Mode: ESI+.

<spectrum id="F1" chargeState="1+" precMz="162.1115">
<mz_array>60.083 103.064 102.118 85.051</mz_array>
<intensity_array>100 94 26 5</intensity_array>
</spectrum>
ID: Tentative composition C7H16NO3+. This scan alone may not settle the call. Some main peaks are unassigned, so the spectrum may be mixed. Observed at 112 s.

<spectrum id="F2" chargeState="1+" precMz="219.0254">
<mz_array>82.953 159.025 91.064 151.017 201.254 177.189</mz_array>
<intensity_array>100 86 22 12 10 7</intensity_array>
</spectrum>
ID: Likely inorganic or metal-containing ion. This scan alone may not settle the call. Observed at 109 s.

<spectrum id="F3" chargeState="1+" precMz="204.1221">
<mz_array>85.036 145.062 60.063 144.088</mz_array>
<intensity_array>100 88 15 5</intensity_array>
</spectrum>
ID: The ion is C9H18NO4+. This scan alone may not settle the call. Some main peaks are unassigned, so the spectrum may be mixed. Observed at 117 s.

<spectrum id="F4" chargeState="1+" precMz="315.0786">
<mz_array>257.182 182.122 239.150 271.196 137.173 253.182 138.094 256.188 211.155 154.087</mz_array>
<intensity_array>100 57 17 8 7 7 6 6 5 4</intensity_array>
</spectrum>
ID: Tentative composition C10H16N2NaO8+. This scan alone may not settle the call. Some main peaks are unassigned, so the spectrum may be mixed. Observed at 113 s.

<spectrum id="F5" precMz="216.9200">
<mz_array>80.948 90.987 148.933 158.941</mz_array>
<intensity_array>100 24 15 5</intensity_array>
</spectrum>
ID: Likely inorganic or metal-containing ion. Observed at 104 s.

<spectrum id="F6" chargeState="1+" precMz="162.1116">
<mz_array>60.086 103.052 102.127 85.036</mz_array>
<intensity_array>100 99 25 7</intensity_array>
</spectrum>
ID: The ion is C7H16NO3+. This scan alone may not settle the call. Some main peaks are unassigned, so the spectrum may be mixed. Observed at 113 s.

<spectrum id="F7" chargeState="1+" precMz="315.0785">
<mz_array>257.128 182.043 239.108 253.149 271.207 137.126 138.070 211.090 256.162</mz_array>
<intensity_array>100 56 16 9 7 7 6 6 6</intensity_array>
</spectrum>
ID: The ion is C10H16N2NaO8+. This scan alone may not settle the call. Some main peaks are unassigned, so the spectrum may be mixed. Observed at 115 s.

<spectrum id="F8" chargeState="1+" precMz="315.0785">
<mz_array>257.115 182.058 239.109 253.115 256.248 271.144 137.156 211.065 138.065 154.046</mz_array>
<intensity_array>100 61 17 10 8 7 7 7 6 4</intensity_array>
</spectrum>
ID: Tentative composition C10H16N2NaO8+. This scan alone may not settle the call. Some main peaks are unassigned, so the spectrum may be mixed. Observed at 112 s.

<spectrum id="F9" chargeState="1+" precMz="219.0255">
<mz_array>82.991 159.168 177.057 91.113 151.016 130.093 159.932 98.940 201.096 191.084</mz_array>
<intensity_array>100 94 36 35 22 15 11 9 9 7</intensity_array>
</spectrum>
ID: Likely inorganic or metal-containing ion. This scan alone may not settle the call. Observed at 112 s.

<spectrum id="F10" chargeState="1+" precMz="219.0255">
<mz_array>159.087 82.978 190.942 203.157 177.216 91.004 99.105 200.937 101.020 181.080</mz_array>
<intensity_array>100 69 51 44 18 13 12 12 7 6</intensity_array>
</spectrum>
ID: Likely inorganic or metal-containing ion. This scan alone may not settle the call. Observed at 113 s.

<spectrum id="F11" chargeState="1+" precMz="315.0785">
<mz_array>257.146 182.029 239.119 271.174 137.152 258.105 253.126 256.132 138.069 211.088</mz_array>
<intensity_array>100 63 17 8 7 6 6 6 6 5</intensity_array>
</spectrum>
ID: The ion is C10H16N2NaO8+. This scan alone may not settle the call. Some main peaks are unassigned, so the spectrum may be mixed. Observed at 118 s.

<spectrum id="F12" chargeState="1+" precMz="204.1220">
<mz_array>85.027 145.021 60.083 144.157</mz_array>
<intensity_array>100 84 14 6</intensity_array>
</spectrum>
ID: The ion is C9H18NO4+. Likely class: Carboxylic acids and derivatives. This scan alone may not settle the call. Observed at 118 s.
Annotated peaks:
  m/z 85.027 C4H5O2+

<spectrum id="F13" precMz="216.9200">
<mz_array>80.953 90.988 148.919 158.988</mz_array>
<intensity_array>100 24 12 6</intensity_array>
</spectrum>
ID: Likely inorganic or metal-containing ion. This scan alone may not settle the call. Observed at 103 s.

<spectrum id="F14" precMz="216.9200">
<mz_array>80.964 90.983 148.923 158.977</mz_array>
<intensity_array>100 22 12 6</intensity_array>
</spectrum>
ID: Likely inorganic or metal-containing ion. Observed at 105 s.

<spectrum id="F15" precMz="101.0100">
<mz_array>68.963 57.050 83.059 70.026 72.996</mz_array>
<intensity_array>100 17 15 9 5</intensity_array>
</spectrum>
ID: Likely inorganic or metal-containing ion. Observed at 97 s.

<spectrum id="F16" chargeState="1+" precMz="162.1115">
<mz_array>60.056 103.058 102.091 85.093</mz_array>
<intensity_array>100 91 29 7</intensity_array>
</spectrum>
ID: Tentative composition C7H16NO3+. This scan alone may not settle the call. Observed at 114 s.
Annotated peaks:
  m/z 102.091 C5H12NO+ (loss of C2H4O2)

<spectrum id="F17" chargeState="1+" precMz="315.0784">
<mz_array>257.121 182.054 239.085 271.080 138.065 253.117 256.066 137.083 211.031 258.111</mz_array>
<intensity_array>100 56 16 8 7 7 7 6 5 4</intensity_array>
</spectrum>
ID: Tentative composition C10H16N2NaO8+. This scan alone may not settle the call. Some main peaks are unassigned, so the spectrum may be mixed. Observed at 119 s.

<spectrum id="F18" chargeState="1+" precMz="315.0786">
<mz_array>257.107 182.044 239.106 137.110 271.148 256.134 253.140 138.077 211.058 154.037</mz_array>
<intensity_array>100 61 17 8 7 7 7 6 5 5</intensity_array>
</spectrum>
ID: The ion is C10H16N2NaO8+. This scan alone may not settle the call. Some main peaks are unassigned, so the spectrum may be mixed. Observed at 116 s.

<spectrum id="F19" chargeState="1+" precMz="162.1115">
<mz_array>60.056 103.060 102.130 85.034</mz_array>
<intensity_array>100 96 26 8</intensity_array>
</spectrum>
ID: Tentative composition C7H16NO3+. This scan alone may not settle the call. Some main peaks are unassigned, so the spectrum may be mixed. Observed at 115 s.

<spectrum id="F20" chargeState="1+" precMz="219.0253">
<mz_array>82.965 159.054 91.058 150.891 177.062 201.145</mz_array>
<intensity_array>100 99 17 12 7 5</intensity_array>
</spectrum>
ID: Likely inorganic or metal-containing ion. This scan alone may not settle the call. Observed at 107 s.

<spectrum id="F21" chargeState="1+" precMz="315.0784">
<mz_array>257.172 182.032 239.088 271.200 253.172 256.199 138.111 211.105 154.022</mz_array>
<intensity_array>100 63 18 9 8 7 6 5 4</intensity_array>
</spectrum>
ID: Tentative composition C10H16N2NaO8+. This scan alone may not settle the call. Some main peaks are unassigned, so the spectrum may be mixed. Observed at 112 s.

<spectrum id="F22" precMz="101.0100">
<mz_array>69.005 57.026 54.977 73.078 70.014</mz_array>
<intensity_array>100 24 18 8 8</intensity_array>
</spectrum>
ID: Likely inorganic or metal-containing ion. This scan alone may not settle the call. Observed at 98 s.

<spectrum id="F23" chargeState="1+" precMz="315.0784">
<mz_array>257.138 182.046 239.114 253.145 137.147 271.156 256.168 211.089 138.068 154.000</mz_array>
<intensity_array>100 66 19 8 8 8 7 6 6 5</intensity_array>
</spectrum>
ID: The ion is C10H16N2NaO8+. This scan alone may not settle the call. Some main peaks are unassigned, so the spectrum may be mixed. Observed at 116 s.

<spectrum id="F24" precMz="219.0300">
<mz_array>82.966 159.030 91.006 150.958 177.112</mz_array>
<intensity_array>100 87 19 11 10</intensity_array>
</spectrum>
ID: Likely inorganic or metal-containing ion. This scan alone may not settle the call. Observed at 106 s.

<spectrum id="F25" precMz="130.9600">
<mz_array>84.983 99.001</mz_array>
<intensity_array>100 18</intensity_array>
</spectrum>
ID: Likely inorganic or metal-containing ion. Observed at 98 s.

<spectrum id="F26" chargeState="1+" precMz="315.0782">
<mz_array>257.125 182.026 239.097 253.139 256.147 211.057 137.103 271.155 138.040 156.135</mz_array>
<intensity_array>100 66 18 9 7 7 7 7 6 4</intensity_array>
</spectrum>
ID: Tentative composition C10H16N2NaO8+. This scan alone may not settle the call. Some main peaks are unassigned, so the spectrum may be mixed. Observed at 120 s.

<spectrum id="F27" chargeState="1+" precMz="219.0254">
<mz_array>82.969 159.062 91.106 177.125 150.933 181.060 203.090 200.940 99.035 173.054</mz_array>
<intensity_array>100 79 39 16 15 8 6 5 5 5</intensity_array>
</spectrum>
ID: Likely inorganic or metal-containing ion. This scan alone may not settle the call. Observed at 110 s.

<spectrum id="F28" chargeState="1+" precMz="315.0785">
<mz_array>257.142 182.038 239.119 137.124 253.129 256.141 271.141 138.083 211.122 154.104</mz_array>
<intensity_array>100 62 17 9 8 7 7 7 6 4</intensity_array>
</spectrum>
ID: Tentative composition C10H16N2NaO8+. This scan alone may not settle the call. Some main peaks are unassigned, so the spectrum may be mixed. Observed at 114 s.

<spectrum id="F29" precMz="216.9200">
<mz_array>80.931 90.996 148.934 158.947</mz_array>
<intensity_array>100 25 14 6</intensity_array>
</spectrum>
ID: Likely inorganic or metal-containing ion. This scan alone may not settle the call. Observed at 107 s.

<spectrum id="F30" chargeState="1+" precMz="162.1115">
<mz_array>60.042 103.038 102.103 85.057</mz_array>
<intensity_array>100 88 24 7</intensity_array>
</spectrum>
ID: Tentative composition C7H16NO3+. Observed at 111 s.
Annotated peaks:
  m/z 103.038 C4H7O3+ (loss of C3H9N)

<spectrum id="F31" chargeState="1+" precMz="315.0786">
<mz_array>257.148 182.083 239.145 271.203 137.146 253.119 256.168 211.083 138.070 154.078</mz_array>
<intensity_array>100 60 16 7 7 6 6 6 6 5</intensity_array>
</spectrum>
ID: The ion is C10H16N2NaO8+. This scan alone may not settle the call. Some main peaks are unassigned, so the spectrum may be mixed. Observed at 117 s.

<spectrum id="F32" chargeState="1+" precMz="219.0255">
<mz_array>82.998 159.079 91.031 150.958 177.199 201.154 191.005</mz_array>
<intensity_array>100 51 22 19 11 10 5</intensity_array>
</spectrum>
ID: Likely inorganic or metal-containing ion. This scan alone may not settle the call. Observed at 111 s.

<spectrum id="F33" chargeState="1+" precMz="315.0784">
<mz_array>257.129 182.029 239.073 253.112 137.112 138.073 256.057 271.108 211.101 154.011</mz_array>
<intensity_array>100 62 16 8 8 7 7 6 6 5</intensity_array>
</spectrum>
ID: Tentative composition C10H16N2NaO8+. This scan alone may not settle the call. Some main peaks are unassigned, so the spectrum may be mixed. Observed at 121 s.

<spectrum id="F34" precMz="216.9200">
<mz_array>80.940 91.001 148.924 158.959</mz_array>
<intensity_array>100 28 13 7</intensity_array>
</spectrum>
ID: Likely inorganic or metal-containing ion. Observed at 104 s.

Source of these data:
Organism or sample type: Homo sapiens
Acquired on: LTQ Orbitrap Velos (Thermo Scientific)
Material: maternal plasma
Dataset: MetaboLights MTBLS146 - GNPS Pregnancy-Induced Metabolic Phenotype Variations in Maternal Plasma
